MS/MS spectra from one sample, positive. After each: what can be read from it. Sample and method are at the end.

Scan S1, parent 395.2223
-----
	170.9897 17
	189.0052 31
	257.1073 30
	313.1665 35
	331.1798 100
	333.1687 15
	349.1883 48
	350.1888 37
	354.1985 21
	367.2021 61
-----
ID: Candidate ion formulas, none certain: C17H35N2O6S+ 0.11. RT = 5.4 min

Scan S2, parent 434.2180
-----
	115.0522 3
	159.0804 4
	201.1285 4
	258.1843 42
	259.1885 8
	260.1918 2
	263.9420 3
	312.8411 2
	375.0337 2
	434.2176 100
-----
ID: [M+H]+ of C23H31NO7; a weak lead is dextrorphan O-glucuronide, CN1CCC23CCCCC2C1Cc1ccc(OC2OC(C(=O)O)C(O)C(O)C2O)cc13 or something close to it. Class: Morphinans. Confidence 0.64. RT = 2.2 min.
Peak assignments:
434.2176 = precursor
258.1843 = C17H24NO+
201.1285 = C14H17O+
159.0804 = C11H11O+
Chance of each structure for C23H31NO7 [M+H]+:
0.64 dextrorphan O-glucuronide, CN1CCC23CCCCC2C1Cc1ccc(OC2OC(C(=O)O)C(O)C(O)C2O)cc13
0.03 C[N+]1(C2OC(C(=O)[O-])C(O)C(O)C2O)CCC23CCCCC2C1Cc1ccc(O)cc13 (in silico)
0.33 none of these

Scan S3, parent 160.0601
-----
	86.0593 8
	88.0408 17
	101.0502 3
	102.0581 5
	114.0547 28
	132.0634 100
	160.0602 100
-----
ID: The ion is C6H10NO4+. A better scan would help confirm this. RT = 0.4 min

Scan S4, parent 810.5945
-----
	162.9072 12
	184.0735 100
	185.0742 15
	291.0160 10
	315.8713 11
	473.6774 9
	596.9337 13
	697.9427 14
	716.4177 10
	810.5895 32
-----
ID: Ion formula probably C46H85NO8P+. Confidence 0.59. RT = 5.1 min.
Peak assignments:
184.0735 = C5H15NO4P+

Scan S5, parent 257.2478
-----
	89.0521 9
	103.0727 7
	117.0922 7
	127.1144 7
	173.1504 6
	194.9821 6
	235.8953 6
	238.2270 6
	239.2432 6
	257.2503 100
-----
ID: The ion is C16H33O2+. A better scan would help confirm this. RT = 5.4 min

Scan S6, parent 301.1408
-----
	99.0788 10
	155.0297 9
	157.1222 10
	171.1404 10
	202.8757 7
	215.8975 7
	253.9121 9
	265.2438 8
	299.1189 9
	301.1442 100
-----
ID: Ion formula probably C16H22NaO4+. A better scan would help confirm this. RT = 4.7 min

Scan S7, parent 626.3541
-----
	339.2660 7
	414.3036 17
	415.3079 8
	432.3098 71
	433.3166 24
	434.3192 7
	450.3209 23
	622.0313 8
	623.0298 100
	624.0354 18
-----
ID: Likely formula C32H51NO11 ([M+H]+, ion C32H52NO11+). Class: Steroids and steroid derivatives. Confidence 0.95. RT = 3.4 min.
Peak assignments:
450.3209 = C26H44NO5+
433.3166 = C23H45O7+
432.3098 = C26H42NO4+
415.3079 = C23H43O6+
414.3036 = C26H40NO3+
339.2660 = C24H35O+
Chance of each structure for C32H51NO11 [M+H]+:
0.24 Glycochenodeoxycholic acid 3-glucuronide, CC(CCC(=O)NCC(=O)O)C1CCC2C3C(O)CC4CC(OC5OC(C(=O)O)C(O)C(O)C5O)CCC4(C)C3CCC12C
0.05 CC(CCC(=O)NCC(=O)O)C1CCC2C3CCC4CC(OC5OC(C(=O)O)C(O)C(O)C5O)CCC4(C)C3CC(O)C12C (in silico)
0.71 none of these

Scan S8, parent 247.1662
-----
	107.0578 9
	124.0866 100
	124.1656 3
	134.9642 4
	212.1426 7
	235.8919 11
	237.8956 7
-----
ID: Ion formula probably C12H19N6+. A better scan would help confirm this. Confidence 0.83. RT = 5.3 min.
Peak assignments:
124.0866 = C6H10N3+

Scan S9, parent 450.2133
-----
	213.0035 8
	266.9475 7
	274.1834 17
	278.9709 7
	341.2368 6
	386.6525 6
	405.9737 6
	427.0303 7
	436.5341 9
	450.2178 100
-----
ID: Ion formula probably C23H32NO8+. A better scan would help confirm this. RT = 2.3 min

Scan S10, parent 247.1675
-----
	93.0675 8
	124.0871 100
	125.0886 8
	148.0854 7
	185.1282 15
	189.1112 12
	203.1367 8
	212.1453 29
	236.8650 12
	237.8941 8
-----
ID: Ion formula probably C12H19N6+. A better scan would help confirm this. Confidence 0.83. RT = 5.3 min.
Peak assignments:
148.0854 = C8H10N3+ (C4H9N3 lost)
124.0871 = C6H10N3+

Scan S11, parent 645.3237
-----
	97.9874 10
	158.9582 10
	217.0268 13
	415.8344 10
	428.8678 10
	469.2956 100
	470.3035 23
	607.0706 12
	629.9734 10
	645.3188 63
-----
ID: Ion formula probably C33H50NaO11+. A better scan would help confirm this. Confidence 0.81. RT = 3.9 min

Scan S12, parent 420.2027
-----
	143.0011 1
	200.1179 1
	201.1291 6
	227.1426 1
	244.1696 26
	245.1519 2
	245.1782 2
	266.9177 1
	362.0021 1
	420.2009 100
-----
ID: [M+H]+ of C22H29NO7; a weak lead is O=C(O)C1OC(Oc2ccc3c(c2)C24CCCCC2C(C3)NCC4)C(O)C(O)C1O or something close to it. Class: Morphinans. Confidence 0.65. RT = 2.2 min.
Peak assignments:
420.2009 = precursor
245.1519 = C16H21O2+
244.1696 = C16H22NO+
227.1426 = C16H19O+
201.1291 = C14H17O+
Chance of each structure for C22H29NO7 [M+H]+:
0.65 O=C(O)C1OC(Oc2ccc3c(c2)C24CCCCC2C(C3)NCC4)C(O)C(O)C1O
0.04 O=C(O)C1OC(Oc2ccc3c(c2)C24CCNC(CC2)CC4CC3)C(O)C(O)C1O
0.31 none of these

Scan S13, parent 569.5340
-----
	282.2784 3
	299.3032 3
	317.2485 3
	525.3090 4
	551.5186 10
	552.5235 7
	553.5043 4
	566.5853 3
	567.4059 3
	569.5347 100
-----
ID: Precursor loses H2O to 551.5186. Candidate ion formulas, none certain: C39H69O2+ 0.18. RT = 5.4 min

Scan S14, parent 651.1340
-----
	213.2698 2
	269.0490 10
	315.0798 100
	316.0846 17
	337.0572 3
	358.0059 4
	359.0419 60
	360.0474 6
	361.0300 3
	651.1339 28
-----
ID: Candidate ion formulas, none certain: C30H28NaO15+ 0.14. RT = 0.3 min

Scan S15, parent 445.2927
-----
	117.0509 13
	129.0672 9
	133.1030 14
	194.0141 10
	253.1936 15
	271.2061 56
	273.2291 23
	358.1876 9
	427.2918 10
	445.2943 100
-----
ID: Ion formula probably C27H41O5+. A better scan would help confirm this. RT = 4.6 min

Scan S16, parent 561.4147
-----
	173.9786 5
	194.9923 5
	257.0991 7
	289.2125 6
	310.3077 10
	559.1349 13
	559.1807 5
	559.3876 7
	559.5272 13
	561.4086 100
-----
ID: Ion formula probably C32H58NaO6+. A better scan would help confirm this. RT = 5.4 min

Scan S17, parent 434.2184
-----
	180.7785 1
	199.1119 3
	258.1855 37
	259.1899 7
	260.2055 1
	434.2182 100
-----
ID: [M+H]+ of C23H31NO7; a weak lead is dextrorphan O-glucuronide, CN1CCC23CCCCC2C1Cc1ccc(OC2OC(C(=O)O)C(O)C(O)C2O)cc13 or something close to it. Class: Morphinans. Confidence 0.68. RT = 2.2 min.
Peak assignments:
434.2182 = precursor
258.1855 = C17H24NO+
199.1119 = C14H15O+
Chance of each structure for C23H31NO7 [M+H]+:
0.68 dextrorphan O-glucuronide, CN1CCC23CCCCC2C1Cc1ccc(OC2OC(C(=O)O)C(O)C(O)C2O)cc13
0.03 C[N+]1(C2OC(C(=O)[O-])C(O)C(O)C2O)CCC23CCCCC2C1Cc1ccc(O)cc13 (in silico)
0.29 none of these

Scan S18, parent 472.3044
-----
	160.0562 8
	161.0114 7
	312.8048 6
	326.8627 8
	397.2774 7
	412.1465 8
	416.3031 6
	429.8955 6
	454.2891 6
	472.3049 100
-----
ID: The ion is C26H43NNaO5+. This ion alone may not settle the call. RT = 3.7 min

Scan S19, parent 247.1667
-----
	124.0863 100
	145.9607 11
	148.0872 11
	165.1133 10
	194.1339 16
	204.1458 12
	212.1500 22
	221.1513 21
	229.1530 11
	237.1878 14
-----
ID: Ion formula probably C12H19N6+. A better scan would help confirm this. Confidence 0.83. RT = 4.8 min.
Peak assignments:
221.1513 = C10H17N6+ (C2H2 lost)
165.1133 = C8H13N4+ (C4H6N2 lost)
148.0872 = C8H10N3+ (C4H9N3 lost)
124.0863 = C6H10N3+

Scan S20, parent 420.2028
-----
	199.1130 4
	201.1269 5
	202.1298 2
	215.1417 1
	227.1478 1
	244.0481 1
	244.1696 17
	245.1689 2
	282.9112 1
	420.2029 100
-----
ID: [M+H]+ of C22H29NO7; a weak lead is O=C(O)C1OC(Oc2ccc3c(c2)C24CCCCC2C(C3)NCC4)C(O)C(O)C1O or something close to it. A better scan would help confirm this. Confidence 0.52. RT = 2.2 min.
Peak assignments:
420.2029 = precursor
244.1696 = C16H22NO+
244.0481 = C9H10NO7+
215.1417 = C15H19O+
201.1269 = C14H17O+
199.1130 = C14H15O+
Chance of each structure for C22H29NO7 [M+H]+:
0.52 O=C(O)C1OC(Oc2ccc3c(c2)C24CCCCC2C(C3)NCC4)C(O)C(O)C1O
0.48 none of these

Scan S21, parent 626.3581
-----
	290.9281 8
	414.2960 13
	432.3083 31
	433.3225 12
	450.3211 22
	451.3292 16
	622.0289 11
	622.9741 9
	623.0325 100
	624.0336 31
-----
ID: Ion formula probably C32H52NO11+. A better scan would help confirm this. Much of the strong signal is not assigned to this ion. RT = 3.5 min

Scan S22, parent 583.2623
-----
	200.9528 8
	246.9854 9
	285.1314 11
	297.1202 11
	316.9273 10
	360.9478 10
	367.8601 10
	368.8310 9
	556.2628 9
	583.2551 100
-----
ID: Ion formula probably C33H35N4O6+. A better scan would help confirm this. RT = 3.7 min

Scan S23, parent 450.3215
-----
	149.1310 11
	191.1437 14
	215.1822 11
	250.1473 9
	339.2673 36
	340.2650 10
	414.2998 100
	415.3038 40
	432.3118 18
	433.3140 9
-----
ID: Likely formula C26H43NO5 ([M+H]+, ion C26H44NO5+). Class: Steroids and steroid derivatives. Confidence 0.90. RT = 3.7 min.
Peak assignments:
432.3118 = C26H42NO4+ (H2O lost)
414.2998 = C26H40NO3+ (2 H2O lost)
340.2650 = C23H34NO+
339.2673 = C24H35O+
191.1437 = C13H19O+
149.1310 = C11H17+
Chance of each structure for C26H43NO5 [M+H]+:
0.30 glycodeoxycholic acid, CC(CCC(=O)NCC(=O)O)C1CCC2C3CCC4CC(O)CCC4(C)C3CC(O)C12C
0.05 Glycohyodeoxycholic acid, CC(CCC(=O)NCC(=O)O)C1CCC2C3CC(O)C4CC(O)CCC4(C)C3CCC12C
0.65 none of these

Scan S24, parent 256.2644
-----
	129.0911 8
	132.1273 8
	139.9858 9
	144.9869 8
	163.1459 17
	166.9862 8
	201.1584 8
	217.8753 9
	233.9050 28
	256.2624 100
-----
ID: Ion formula probably C16H34NO+. A better scan would help confirm this. RT = 5.1 min

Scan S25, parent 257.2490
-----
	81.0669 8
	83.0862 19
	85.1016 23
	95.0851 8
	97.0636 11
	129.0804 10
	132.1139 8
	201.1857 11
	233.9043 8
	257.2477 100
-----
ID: Likely formula C16H32O2 ([M+H]+, ion C16H33O2+). Confidence 0.83. RT = 5.4 min.
Peak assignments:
257.2477 = precursor
201.1857 = C12H25O2+ (C4H8 lost)
97.0636 = C6H9O+
95.0851 = C7H11+
85.1016 = C6H13+
83.0862 = C6H11+

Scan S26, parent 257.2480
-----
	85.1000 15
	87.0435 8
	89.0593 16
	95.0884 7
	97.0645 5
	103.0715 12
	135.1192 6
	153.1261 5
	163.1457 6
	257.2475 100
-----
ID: The ion is C16H33O2+. RT = 5.4 min

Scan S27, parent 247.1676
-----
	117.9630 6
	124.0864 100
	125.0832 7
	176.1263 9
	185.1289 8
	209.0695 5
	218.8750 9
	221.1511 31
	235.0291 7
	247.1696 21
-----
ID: Ion formula probably C12H19N6+. A better scan would help confirm this. Confidence 0.81. RT = 4.9 min.
Peak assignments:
247.1696 = precursor
221.1511 = C10H17N6+ (C2H2 lost)
125.0832 = C5H9N4+
124.0864 = C6H10N3+

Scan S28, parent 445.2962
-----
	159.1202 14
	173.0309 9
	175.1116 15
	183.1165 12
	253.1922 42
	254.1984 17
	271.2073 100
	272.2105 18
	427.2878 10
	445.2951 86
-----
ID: Ion formula probably C27H41O5+. Class: Steroids and steroid derivatives. Confidence 0.80. RT = 4.5 min.
Peak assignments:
445.2951 = precursor
427.2878 = C27H39O4+ (H2O lost)
271.2073 = C19H27O+
253.1922 = C19H25+
183.1165 = C14H15+
175.1116 = C12H15O+
Chance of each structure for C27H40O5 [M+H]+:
0.15 CC12CCC3C(CC=C4CC(OC(=O)CCCCCCC(=O)O)CCC43C)C1CCC2=O
0.85 none of these

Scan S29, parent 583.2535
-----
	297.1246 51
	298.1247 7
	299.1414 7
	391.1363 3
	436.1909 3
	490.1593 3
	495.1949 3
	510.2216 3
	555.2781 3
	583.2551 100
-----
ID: Ion formula probably C33H35N4O6+. Confidence 0.71. RT = 3.7 min.
Peak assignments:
583.2551 = precursor
510.2216 = C32H32NO5+ (CH3N3O lost)
495.1949 = C30H27N2O5+ (C3H8N2O lost)
490.1593 = C31H24NO5+ (C2H11N3O lost)
298.1247 = C21H16NO+
Chance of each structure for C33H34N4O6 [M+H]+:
0.08 C=CC1=C(C)C(=O)NC1=Cc1[nH]c(Cc2[nH]c3c(c2CCC(=O)O)C(C)C2=C(C=C)C(=O)NC2=C3)c(CCC(=O)O)c1C
0.05 C=CC1=C(C)C2=Cc3[nH]c(c(CCC(=O)O)c3C)C=C3N=C(C=C4NC(O)(OC1=N2)C(C)=C4C=C)C(C)=C3CCC(=O)O
0.87 none of these

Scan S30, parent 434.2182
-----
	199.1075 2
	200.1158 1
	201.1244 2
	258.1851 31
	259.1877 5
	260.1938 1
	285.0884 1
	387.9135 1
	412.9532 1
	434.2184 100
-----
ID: Ion formula probably C23H32NO7+. A better scan would help confirm this. Confidence 0.74. RT = 2.2 min.
Peak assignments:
434.2184 = precursor
258.1851 = C17H24NO+
Chance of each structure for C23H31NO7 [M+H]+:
0.24 dextrorphan O-glucuronide, CN1CCC23CCCCC2C1Cc1ccc(OC2OC(C(=O)O)C(O)C(O)C2O)cc13
0.03 CN1CCC23CCC1CC2CCc1ccc(OC2OC(C(=O)O)C(O)C(O)C2O)cc13
0.73 none of these

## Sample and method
Organism: Homo sapiens
Mass spectrometer: maXis
Preparation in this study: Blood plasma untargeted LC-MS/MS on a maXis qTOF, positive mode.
Time: 240 min after dosing
Treatment: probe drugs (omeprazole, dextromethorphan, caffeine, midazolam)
Material: blood plasma
Method: LC-MS/MS positive mode maXis
Clinical group: before antibiotics
Dataset: INN - Drug Metabolism Blood
Accession: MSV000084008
